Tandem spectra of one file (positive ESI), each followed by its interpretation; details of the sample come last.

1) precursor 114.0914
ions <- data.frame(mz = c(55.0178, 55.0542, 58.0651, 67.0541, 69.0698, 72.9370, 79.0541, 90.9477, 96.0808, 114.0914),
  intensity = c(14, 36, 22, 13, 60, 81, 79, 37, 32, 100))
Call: Likely formula C6H11NO ([M+H]+, ion C6H12NO+). Confidence 0.79. RT 10.6 min.
Possible structures (probability): Caprolactam, OC1=NCCCCC1 as [M+H]+: 12%; Aminocaproic acid, NCCCCCC(=O)O as [M+H-H2O]+: 4%; Leucine, CC(C)CC(N)C(=O)O as [M+H-H2O]+: 4%; 3-iminohexan-2-one, CCCC(=N)C(C)=O as [M+H]+: 3%; none of these: 77%
Assigned peaks: m/z 55.0178 C3H3O+; m/z 55.0542 C4H7+; m/z 58.0651 C3H8N+; m/z 67.0541 C5H7+; m/z 69.0698 C5H9+; m/z 79.0541 C6H7+; m/z 96.0808 C6H10N+; m/z 114.0914 C6H12NO+ precursor

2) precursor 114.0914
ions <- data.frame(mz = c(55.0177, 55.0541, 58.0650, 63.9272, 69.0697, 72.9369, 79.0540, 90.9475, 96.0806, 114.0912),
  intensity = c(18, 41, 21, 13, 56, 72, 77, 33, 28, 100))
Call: Likely formula C6H11NO ([M+H]+, ion C6H12NO+). Confidence 0.79. RT 10.9 min.
Possible structures (probability): Caprolactam, OC1=NCCCCC1 as [M+H]+: 12%; Aminocaproic acid, NCCCCCC(=O)O as [M+H-H2O]+: 4%; Leucine, CC(C)CC(N)C(=O)O as [M+H-H2O]+: 4%; 3-iminohexan-2-one, CCCC(=N)C(C)=O as [M+H]+: 3%; none of these: 77%
Assigned peaks: m/z 55.0177 C3H3O+; m/z 55.0541 C4H7+; m/z 58.0650 C3H8N+; m/z 69.0697 C5H9+; m/z 79.0540 C6H7+; m/z 96.0806 C6H10N+; m/z 114.0912 C6H12NO+ precursor

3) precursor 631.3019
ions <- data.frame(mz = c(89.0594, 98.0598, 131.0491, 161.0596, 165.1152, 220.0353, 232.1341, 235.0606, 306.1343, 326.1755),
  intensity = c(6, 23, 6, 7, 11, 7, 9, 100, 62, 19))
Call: By mass alone: 98.0598 C5H8NO+, 89.0594 C4H9O2+. RT 10.8 min.

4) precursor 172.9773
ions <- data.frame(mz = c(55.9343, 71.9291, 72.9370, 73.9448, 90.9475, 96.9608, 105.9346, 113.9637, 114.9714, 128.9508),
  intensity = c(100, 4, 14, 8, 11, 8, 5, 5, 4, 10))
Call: Likely inorganic or metal-containing ion. Confidence 0.80. RT 10.8 min.

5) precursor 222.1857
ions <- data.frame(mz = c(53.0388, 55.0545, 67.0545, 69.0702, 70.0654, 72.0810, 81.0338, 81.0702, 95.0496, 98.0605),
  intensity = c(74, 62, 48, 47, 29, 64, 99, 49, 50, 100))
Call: Likely the lipid FA 10:2 amide of pyrrolidine (C14H23NO, [M+H]+). Confidence 0.85. RT 10.9 min.
Assigned peaks: m/z 53.0388 C4H5+; m/z 55.0545 C4H7+; m/z 67.0545 C5H7+; m/z 69.0702 C5H9+; m/z 70.0654 C4H8N+; m/z 72.0810 C4H10N+; m/z 81.0338 C5H5O+; m/z 81.0702 C6H9+; m/z 95.0496 C6H7O+; m/z 98.0605 C5H8NO+

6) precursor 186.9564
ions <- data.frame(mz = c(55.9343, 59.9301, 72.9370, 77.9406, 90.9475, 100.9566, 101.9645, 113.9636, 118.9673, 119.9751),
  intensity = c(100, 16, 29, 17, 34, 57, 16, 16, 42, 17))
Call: Likely inorganic or metal-containing ion. Confidence 0.80. RT 10.6 min.

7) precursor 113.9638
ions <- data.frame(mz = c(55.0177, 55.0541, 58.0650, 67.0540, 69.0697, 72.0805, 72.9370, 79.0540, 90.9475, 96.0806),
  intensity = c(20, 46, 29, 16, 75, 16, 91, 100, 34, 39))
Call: No annotation. RT 10.6 min.

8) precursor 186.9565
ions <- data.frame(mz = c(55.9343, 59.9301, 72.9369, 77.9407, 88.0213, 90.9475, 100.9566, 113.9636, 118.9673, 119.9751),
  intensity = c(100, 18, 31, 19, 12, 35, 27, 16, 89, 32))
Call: Likely inorganic or metal-containing ion. Confidence 0.80. RT 10.8 min.

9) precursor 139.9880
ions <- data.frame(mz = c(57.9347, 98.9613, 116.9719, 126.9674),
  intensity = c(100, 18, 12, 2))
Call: Likely inorganic or metal-containing ion. Confidence 0.80. RT 10.6 min.

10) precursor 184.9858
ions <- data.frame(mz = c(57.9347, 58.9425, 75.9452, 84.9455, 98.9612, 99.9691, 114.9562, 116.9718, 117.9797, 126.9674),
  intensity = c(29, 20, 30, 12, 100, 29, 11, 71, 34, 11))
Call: Likely inorganic or metal-containing ion. Confidence 0.80. RT 10.8 min.

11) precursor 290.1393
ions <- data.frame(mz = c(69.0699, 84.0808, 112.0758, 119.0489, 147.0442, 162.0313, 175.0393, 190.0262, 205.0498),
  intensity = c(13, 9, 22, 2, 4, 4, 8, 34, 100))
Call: Tentatively COc1cc2c(cc1C=CC(=O)N1CCCCC1)OCO2 or a related isomer (C16H19NO4, [M+H]+). Confidence 0.52. RT 10.9 min.
Possible structures for C16H19NO4 [M+H]+ (probability): COc1cc2c(cc1C=CC(=O)N1CCCCC1)OCO2: 40%; COc1cc(C=CC(=O)N2CCCCC2)cc2c1OCO2: 4%; none of these: 56%
Assigned peaks: m/z 69.0699 C5H9+; m/z 84.0808 C5H10N+; m/z 112.0758 C6H10NO+; m/z 147.0442 C9H7O2+; m/z 175.0393 C10H7O3+; m/z 190.0262 C10H6O4+•; m/z 205.0498 C11H9O4+

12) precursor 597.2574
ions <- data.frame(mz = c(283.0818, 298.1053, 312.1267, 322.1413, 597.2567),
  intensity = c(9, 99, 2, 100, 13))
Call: Formula candidates: C33H38N2NaO7+, score 0.20. RT 10.7 min.

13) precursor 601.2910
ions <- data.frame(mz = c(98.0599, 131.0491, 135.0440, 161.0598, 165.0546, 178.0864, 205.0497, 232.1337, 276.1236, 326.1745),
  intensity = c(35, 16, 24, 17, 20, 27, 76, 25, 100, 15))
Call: By mass alone: 98.0599 C5H8NO+. Formula candidates: C35H41N2O7+, score 0.19. RT 10.7 min.

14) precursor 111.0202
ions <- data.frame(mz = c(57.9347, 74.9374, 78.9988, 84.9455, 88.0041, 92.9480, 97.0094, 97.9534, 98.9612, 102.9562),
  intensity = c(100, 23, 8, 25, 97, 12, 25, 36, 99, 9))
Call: Likely inorganic or metal-containing ion. Confidence 0.80. RT 10.9 min.

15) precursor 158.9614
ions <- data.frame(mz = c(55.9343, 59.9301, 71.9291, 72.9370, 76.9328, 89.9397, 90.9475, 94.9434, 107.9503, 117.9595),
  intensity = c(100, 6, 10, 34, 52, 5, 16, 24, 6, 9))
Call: Likely inorganic or metal-containing ion. Confidence 0.80. RT 10.6 min.

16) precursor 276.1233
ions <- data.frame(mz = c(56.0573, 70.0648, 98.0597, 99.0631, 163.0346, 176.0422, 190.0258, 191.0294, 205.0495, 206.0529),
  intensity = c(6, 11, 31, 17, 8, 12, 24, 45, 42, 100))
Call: Ion formula C15H18NO4+; adduct and structure open. Much of the strong signal is not assigned to this ion. RT 10.8 min.

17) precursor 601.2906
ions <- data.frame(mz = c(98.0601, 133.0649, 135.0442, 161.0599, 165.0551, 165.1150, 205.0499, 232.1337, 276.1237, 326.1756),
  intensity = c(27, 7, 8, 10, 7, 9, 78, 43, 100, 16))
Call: By mass alone: 98.0601 C5H8NO+. Formula candidates: C35H41N2O7+, score 0.12. RT 10.7 min.

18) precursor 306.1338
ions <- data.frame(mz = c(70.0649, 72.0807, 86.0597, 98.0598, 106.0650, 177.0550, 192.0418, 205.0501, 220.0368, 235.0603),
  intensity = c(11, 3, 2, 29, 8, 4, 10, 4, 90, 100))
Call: Tentatively COc1c(C=CC(=O)N2CCCC2)cc2c(c1OC)OCO2 or a related isomer (C16H19NO5, [M+H]+). Confidence 0.51. RT 10.6 min.
Possible structures for C16H19NO5 [M+H]+ (probability): COc1c(C=CC(=O)N2CCCC2)cc2c(c1OC)OCO2: 29%; COc1cc(C=CC(=O)N2CCCC2)c(OC)c2c1OCO2: 29%; none of these: 42%
Assigned peaks: m/z 70.0649 C4H8N+; m/z 98.0598 C5H8NO+; m/z 106.0650 C7H8N+; m/z 220.0368 C11H8O5+•; m/z 235.0603 C12H11O5+

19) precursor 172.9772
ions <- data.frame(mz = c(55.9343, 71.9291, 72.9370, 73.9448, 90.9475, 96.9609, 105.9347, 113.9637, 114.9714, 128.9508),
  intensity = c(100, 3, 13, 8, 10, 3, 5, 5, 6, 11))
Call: Likely inorganic or metal-containing ion. Confidence 0.80. RT 10.9 min.

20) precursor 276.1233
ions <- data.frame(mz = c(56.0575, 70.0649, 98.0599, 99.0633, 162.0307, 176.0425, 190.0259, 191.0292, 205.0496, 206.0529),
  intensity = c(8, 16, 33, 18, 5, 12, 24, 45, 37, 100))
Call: Ion formula C15H18NO4+; adduct and structure open. Much of the strong signal is not assigned to this ion. RT 10.9 min.

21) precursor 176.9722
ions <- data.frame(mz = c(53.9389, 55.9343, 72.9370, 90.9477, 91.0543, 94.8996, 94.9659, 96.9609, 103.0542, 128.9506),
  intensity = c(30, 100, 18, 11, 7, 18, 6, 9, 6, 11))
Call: Likely inorganic or metal-containing ion. Confidence 0.80. RT 10.8 min.

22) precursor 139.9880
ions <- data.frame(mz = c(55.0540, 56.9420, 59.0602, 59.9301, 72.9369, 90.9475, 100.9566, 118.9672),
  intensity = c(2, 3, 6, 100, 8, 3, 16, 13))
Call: Likely inorganic or metal-containing ion. Confidence 0.80. RT 10.8 min.

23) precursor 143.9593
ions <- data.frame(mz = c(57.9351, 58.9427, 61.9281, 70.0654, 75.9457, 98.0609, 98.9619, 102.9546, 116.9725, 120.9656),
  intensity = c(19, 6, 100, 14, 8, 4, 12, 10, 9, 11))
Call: Likely inorganic or metal-containing ion. Confidence 0.80. RT 10.7 min.

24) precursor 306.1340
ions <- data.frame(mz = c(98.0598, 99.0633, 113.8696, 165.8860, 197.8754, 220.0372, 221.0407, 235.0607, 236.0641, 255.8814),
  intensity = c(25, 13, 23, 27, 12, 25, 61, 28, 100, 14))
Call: Ion formula C16H20NO5+; adduct and structure open. Much of the strong signal is not assigned to this ion. RT 10.7 min.

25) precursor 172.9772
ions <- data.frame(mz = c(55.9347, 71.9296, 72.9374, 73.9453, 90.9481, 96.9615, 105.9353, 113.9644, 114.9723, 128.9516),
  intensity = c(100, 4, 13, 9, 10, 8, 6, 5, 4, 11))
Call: Likely inorganic or metal-containing ion. Confidence 0.80. RT 10.7 min.

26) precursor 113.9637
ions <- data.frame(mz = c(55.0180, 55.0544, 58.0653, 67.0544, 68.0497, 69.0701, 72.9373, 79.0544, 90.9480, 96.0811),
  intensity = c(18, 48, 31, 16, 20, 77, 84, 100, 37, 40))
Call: Unassigned. RT 10.9 min.

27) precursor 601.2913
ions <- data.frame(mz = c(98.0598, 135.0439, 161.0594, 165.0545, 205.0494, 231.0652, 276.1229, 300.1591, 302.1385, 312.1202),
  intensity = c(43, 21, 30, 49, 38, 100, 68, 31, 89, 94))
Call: By mass alone: 98.0598 C5H8NO+. Formula candidates: C35H41N2O7+, score 0.19. RT 10.9 min.

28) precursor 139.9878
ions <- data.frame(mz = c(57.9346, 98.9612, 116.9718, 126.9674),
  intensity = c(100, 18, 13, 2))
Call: Likely inorganic or metal-containing ion. Confidence 0.80. RT 10.7 min.

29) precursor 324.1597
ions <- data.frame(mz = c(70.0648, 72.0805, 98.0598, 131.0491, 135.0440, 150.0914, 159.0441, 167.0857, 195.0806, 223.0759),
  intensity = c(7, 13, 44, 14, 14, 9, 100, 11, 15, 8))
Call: Likely formula C20H21NO3 ([M+H]+, ion C20H22NO3+). Likely class: Benzodioxoles. Confidence 0.85. RT 10.7 min.
Possible structures for C20H21NO3 [M+H]+ (probability): O=C(C=CC=CC=CC=Cc1ccc2c(c1)OCO2)N1CCCC1 (in silico): 15%; none of these: 85%
Assigned peaks: m/z 70.0648 C4H8N+; m/z 72.0805 C4H10N+; m/z 98.0598 C5H8NO+; m/z 131.0491 C9H7O+; m/z 135.0440 C8H7O2+; m/z 150.0914 C9H12NO+; m/z 159.0441 C10H7O2+; m/z 167.0857 C13H11+; m/z 195.0806 C14H11O+; m/z 223.0759 C15H11O2+

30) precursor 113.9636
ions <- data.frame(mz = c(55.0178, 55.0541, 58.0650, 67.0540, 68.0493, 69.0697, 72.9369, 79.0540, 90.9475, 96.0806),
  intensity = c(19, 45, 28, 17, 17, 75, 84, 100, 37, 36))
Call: Not annotated. RT 10.6 min.

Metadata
Species: Piper
Acquired on: Orbitrap ID-X
Preparation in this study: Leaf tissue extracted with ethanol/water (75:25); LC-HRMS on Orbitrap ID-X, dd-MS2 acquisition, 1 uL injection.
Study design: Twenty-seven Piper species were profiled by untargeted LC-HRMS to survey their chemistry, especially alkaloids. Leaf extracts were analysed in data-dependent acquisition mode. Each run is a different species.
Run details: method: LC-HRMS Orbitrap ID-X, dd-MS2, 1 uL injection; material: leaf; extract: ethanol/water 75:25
Dataset: Piper Plants LC-HRMS Screening
Keywords: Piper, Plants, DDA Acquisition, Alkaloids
